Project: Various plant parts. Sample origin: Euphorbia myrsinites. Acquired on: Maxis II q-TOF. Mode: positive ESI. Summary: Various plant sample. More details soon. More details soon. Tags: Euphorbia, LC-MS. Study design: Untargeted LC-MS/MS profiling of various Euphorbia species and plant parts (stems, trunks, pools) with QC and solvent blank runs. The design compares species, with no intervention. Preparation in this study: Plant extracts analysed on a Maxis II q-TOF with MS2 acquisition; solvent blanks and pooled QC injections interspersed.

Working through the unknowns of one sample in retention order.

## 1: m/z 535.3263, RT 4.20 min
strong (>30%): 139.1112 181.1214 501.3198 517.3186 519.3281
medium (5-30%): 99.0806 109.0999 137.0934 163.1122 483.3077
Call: Low-mass fragments fit 109.0999 C8H13+, 99.0806 C6H11O+.

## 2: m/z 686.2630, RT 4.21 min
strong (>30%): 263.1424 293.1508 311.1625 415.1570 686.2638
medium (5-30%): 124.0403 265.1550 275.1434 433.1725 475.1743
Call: Unknown.

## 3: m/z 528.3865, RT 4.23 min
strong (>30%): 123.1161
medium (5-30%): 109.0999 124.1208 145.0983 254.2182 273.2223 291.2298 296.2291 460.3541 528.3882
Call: Low-mass fragments fit 123.1161 C9H15+, 109.0999 C8H13+.

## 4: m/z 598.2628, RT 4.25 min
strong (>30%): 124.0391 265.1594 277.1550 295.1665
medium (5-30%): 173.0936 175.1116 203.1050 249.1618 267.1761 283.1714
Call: Likely formula C32H39NO10 ([M+H]+, ion C32H40NO10+).
Annotated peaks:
  295.1665 = C20H23O2+
  249.1618 = C19H21+
  203.1050 = C13H15O2+
  175.1116 = C12H15O+
  124.0391 = C6H6NO2+

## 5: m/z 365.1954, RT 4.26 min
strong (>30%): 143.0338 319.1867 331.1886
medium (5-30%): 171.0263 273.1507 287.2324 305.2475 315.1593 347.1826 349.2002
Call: Ion formula C20H29O6+; adduct and structure open.

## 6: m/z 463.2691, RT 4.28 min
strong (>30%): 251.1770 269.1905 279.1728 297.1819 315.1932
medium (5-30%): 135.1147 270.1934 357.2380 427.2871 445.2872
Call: Tentative composition C26H39O7+. Another ion of the same compound would help confirm this.

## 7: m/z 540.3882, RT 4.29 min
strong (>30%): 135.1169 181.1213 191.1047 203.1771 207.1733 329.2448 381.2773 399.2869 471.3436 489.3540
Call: Likely formula C30H50O7 ([M+NH4]+, ion C30H54NO7+).

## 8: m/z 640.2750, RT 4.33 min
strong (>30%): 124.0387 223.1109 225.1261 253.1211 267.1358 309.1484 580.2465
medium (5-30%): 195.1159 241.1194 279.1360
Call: Tentative composition C34H42NO11+.
Annotated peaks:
  309.1484 = C20H21O3+
  279.1360 = C19H19O2+
  267.1358 = C18H19O2+
  253.1211 = C17H17O2+
  225.1261 = C16H17O+
  223.1109 = C16H15O+
  195.1159 = C15H15+
  124.0387 = C6H6NO2+
